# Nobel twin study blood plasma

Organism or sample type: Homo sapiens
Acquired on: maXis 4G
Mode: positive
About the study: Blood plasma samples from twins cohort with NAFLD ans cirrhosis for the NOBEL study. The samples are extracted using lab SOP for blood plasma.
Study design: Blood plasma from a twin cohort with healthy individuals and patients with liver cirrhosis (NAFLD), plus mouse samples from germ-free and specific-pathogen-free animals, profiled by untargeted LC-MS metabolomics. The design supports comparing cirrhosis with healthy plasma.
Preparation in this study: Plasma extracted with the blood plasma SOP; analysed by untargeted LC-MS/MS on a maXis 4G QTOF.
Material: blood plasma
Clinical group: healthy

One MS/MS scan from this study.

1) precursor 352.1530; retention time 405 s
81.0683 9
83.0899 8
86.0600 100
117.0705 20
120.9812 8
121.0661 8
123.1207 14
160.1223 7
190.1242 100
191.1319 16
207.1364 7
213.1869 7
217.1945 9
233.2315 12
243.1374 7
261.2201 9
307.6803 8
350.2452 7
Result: Low-mass fragments fit 121.0661 C8H9O+, 117.0705 C9H9+, 86.0600 C4H8NO+.
